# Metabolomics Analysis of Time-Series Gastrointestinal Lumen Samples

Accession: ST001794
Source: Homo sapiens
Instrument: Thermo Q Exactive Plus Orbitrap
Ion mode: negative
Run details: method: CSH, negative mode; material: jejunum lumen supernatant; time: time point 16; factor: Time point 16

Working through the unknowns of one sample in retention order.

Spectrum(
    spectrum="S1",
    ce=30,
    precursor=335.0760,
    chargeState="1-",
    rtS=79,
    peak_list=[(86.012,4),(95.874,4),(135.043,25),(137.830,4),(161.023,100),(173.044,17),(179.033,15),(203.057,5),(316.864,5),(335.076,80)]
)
C16H15O8-; most likely C16H16O8 as [M-H]-. No structure assigned. Estimated probability 0.86.
Assigned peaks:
m/z 161.023 C9H5O3-
m/z 173.044 C7H9O5-
m/z 179.033 C9H7O4-
m/z 335.076 precursor
Chance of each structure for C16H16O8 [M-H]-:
3-Caffeoylquinic acid lactone, O=C(C=Cc1ccc(O)c(O)c1)OC1CC2(O)CC(OC2=O)C1O 0.10
4-Caffeoyl-1,5-quinide, O=C(C=Cc1ccc(O)c(O)c1)OC1C(O)CC2(O)CC1OC2=O 0.09
4-o-caffeoylshikimic acid, O=C(C=Cc1ccc(O)c(O)c1)OC1C(O)C=C(C(=O)O)CC1O 0.04
Dactylifric acid, O=C(C=Cc1ccc(O)c(O)c1)OC1C=C(C(=O)O)CC(O)C1O 0.04
O=C(C=Cc1ccc(O)c(O)c1)OC1CC2(O)CC(O)C1OC2=O 0.03
other 0.70

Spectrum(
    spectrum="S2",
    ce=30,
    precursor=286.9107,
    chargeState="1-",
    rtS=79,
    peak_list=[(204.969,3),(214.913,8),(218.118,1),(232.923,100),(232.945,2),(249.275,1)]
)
Reads as metal adduct ion. Estimated probability 0.62.

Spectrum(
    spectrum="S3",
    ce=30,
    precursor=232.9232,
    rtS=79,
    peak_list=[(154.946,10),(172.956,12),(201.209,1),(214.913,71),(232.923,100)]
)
Reads as inorganic or metal-containing ion. Estimated probability 0.80.

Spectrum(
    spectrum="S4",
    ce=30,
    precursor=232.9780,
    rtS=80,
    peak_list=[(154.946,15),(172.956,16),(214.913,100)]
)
Reads as inorganic or metal-containing ion. Estimated probability 0.80. The spectrum may be mixed.

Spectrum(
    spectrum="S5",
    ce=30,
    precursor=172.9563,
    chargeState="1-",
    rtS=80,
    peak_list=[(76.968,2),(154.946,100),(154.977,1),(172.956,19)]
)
Best ion formula, uncertain: C7H3Cl2O-. Possibly formed in the source. Estimated probability 0.88.

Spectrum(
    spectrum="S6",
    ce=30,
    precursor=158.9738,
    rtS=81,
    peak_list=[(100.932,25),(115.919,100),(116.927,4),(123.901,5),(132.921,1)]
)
Reads as inorganic or metal-containing ion. Estimated probability 0.80.

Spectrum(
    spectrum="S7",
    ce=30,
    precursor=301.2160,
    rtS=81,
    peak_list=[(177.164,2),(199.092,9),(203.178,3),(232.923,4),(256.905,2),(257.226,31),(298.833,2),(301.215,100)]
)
C20H29O2-; most likely C20H30O2 as [M-H]-. No structure assigned. A better scan would help confirm this. Estimated probability 0.89.
Assigned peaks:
m/z 177.164 C13H21-
m/z 257.226 C19H29-
m/z 301.215 precursor

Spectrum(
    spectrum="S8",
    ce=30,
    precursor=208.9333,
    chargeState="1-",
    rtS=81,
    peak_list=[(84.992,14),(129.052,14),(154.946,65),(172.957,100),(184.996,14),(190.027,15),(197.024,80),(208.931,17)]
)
Reads as inorganic or metal-containing ion. Estimated probability 0.80.
